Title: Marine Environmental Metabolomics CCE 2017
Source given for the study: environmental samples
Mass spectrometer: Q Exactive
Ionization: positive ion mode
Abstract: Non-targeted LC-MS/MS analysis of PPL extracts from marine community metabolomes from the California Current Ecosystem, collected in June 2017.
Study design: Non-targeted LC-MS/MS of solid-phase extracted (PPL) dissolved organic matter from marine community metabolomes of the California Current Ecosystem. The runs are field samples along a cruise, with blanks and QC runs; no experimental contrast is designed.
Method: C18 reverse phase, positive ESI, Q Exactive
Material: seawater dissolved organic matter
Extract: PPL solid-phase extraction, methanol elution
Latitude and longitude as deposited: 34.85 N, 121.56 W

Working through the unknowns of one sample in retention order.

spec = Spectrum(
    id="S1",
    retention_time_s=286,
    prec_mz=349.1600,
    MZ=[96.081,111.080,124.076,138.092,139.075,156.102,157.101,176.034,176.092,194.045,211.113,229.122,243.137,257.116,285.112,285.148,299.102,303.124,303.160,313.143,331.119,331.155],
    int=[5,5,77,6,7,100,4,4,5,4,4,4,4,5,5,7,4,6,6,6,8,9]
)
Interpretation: Reads as calcium adduct ion (CaC14H31NO4S+).

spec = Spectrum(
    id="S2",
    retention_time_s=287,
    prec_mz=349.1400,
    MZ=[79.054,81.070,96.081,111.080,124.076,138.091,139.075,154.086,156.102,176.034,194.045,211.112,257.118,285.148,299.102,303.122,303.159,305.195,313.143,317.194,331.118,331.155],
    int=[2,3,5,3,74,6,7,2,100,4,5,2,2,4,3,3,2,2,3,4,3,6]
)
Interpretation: Low-mass fragments fit 156.102 C8H14NO2+, 138.091 C8H12NO+, 124.076 C7H10NO+, 96.081 C6H10N+. Tentative formulas, best first: C17H21N2O6+, score 0.13. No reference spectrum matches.

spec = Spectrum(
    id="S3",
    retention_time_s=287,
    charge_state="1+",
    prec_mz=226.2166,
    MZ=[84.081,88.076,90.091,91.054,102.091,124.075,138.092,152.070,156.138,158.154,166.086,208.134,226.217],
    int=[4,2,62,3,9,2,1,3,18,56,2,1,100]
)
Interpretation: Ion C14H28NO+, likely [M+H]+ of C14H27NO; structure open.
Annotated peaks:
  m/z 226.217 precursor
  m/z 158.154 C9H20NO+ loss of C5H8
  m/z 156.138 C9H18NO+ loss of C5H10
  m/z 102.091 C5H12NO+
  m/z 91.054 C7H7+
  m/z 90.091 C4H12NO+
  m/z 84.081 C5H10N+

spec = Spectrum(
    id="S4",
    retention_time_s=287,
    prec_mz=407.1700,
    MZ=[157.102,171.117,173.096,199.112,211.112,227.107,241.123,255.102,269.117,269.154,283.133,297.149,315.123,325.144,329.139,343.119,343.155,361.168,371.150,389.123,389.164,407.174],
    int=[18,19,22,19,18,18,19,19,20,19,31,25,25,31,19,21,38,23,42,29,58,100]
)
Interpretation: Neutral losses: 2 H2O to 371.150, CH2O2 + H2O to 343.155, C6H12O6 to 227.107. Low-mass fragments fit 171.117 C13H15+, 157.102 C12H13+. Formula: undetermined. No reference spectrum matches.

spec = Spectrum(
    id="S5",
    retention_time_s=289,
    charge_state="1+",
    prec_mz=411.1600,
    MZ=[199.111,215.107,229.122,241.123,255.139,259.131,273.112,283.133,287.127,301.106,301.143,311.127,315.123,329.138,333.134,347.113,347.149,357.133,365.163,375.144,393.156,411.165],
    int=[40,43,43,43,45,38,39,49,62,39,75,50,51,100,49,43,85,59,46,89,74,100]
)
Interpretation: Reads as calcium adduct ion (CaC15H33NO7S+).

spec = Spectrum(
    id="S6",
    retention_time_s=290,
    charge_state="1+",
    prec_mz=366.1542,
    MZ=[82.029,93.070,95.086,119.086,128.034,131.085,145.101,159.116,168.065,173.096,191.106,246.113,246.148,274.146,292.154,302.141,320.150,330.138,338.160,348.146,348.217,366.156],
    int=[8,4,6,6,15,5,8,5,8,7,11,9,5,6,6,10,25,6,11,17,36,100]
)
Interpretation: Ion C18H24NO7+, likely [M+H]+ of C18H23NO7; structure open.
Annotated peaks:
  m/z 366.156 precursor
  m/z 338.160 C17H24NO6+ loss of CO
  m/z 320.150 C17H22NO5+ loss of CH2O2
  m/z 292.154 C16H22NO4+ loss of C2H2O3
  m/z 246.113 C14H16NO3+
  m/z 191.106 C12H15O2+
  m/z 173.096 C12H13O+
  m/z 168.065 C8H10NO3+
  m/z 131.085 C10H11+
  m/z 128.034 C5H6NO3+
  m/z 119.086 C9H11+
  m/z 95.086 C7H11+
  m/z 93.070 C7H9+
  m/z 82.029 C4H4NO+

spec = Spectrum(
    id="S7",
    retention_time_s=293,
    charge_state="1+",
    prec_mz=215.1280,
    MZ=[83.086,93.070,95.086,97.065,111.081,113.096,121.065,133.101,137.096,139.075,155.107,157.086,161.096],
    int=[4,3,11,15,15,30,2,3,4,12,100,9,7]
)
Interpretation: Tentatively 8,10-dioxoundecanoic acid, CC(=O)CC(=O)CCCCCCC(=O)O (C11H18O4, [M+H]+). Likely class: Keto acids and derivatives.
Ranked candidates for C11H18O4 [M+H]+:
  0.60 8,10-dioxoundecanoic acid, CC(=O)CC(=O)CCCCCCC(=O)O
  0.03 6,8-dioxononyl acetate, CC(=O)CC(=O)CCCCCOC(C)=O
  0.37 none of these
Annotated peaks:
  m/z 161.096 C11H13O+ loss of 3 H2O
  m/z 157.086 C8H13O3+ loss of C3H6O
  m/z 155.107 C9H15O2+ loss of C2H4O2
  m/z 139.075 C8H11O2+ loss of C3H8O2
  m/z 137.096 C9H13O+ loss of C2H6O3
  m/z 113.096 C7H13O+
  m/z 111.081 C7H11O+
  m/z 97.065 C6H9O+
  m/z 95.086 C7H11+

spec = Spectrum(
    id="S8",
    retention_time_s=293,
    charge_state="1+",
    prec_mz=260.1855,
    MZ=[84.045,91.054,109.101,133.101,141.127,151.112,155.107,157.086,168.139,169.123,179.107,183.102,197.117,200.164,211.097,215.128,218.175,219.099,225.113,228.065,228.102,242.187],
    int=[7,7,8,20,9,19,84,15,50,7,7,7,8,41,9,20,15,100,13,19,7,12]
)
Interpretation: Ion formula probably C13H26NO4+. This spectrum alone may not be enough to confirm it.
Annotated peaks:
  m/z 218.175 C11H24NO3+ loss of C2H2O
  m/z 215.128 C11H19O4+ loss of C2H7N
  m/z 200.164 C11H22NO2+ loss of C2H4O2
  m/z 197.117 C11H17O3+ loss of C2H9NO
  m/z 183.102 C10H15O3+ loss of C3H11NO
  m/z 179.107 C11H15O2+ loss of C2H11NO2
  m/z 169.123 C10H17O2+ loss of C3H9NO2
  m/z 168.139 C10H18NO+ loss of C3H8O3
  m/z 157.086 C8H13O3+
  m/z 155.107 C9H15O2+
  m/z 151.112 C10H15O+
  m/z 141.127 C9H17O+
  m/z 109.101 C8H13+
  m/z 91.054 C7H7+

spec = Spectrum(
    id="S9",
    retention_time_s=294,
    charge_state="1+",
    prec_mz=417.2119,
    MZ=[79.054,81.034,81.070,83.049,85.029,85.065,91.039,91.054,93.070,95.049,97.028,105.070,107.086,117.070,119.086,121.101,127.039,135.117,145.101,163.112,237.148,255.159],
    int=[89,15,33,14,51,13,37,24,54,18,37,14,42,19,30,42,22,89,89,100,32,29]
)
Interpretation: Ion formula probably C20H33O9+.
Annotated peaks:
  m/z 255.159 C14H23O4+
  m/z 237.148 C14H21O3+
  m/z 163.112 C11H15O+
  m/z 135.117 C10H15+
  m/z 127.039 C6H7O3+
  m/z 121.101 C9H13+
  m/z 119.086 C9H11+
  m/z 117.070 C9H9+
  m/z 107.086 C8H11+
  m/z 105.070 C8H9+
  m/z 97.028 C5H5O2+
  m/z 95.049 C6H7O+
  m/z 93.070 C7H9+
  m/z 91.054 C7H7+
  m/z 91.039 C3H7O3+
  m/z 85.065 C5H9O+
  m/z 85.029 C4H5O2+
  m/z 83.049 C5H7O+
  m/z 81.070 C6H9+
  m/z 81.034 C5H5O+
  m/z 79.054 C6H7+

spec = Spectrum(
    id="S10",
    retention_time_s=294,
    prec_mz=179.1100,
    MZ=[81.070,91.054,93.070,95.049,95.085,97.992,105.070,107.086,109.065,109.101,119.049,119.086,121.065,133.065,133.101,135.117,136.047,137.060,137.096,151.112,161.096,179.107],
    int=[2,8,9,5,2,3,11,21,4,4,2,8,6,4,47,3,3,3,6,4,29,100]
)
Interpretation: Formula: undetermined. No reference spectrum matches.

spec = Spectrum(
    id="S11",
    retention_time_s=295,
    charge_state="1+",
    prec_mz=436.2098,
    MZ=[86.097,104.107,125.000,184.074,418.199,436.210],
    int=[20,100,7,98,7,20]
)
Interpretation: Ion formula probably C19H35NO8P+.
Annotated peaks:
  m/z 436.210 precursor
  m/z 418.199 C19H33NO7P+ loss of H2O
  m/z 184.074 C5H15NO4P+
  m/z 125.000 C2H6O4P+
  m/z 104.107 C5H14NO+
  m/z 86.097 C5H12N+

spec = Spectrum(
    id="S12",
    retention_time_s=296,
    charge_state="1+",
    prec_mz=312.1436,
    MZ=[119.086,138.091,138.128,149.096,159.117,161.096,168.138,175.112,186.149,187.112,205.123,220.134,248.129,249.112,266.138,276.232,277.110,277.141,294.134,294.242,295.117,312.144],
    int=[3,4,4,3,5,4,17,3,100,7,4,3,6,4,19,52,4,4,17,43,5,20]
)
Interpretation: Ion formula probably C15H22NO6+. A better scan would help confirm this.

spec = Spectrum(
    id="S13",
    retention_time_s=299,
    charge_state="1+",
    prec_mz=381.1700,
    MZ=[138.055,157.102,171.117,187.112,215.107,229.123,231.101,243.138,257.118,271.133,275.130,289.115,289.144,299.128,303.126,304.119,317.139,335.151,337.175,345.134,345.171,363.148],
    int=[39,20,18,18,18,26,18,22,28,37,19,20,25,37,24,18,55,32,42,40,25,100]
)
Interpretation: Reads as calcium adduct ion (CaC17H29N2O5+).

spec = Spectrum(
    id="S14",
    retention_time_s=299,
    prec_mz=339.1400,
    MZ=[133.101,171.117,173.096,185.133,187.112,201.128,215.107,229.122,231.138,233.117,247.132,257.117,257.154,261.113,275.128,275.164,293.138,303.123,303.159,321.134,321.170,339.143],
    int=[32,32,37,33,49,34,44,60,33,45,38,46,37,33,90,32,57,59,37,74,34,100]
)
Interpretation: Reads as calcium adduct ion (CaC17H28O2Cl+).

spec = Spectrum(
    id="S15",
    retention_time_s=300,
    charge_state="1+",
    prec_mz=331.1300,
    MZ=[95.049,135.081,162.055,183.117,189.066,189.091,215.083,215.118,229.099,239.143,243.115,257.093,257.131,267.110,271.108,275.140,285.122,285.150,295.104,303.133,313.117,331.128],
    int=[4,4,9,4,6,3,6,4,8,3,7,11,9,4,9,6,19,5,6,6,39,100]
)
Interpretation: Neutral losses: C2H4O2 to 271.108. Low-mass fragments fit 135.081 C9H11O+, 95.049 C6H7O+. Formula: undetermined. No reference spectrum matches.
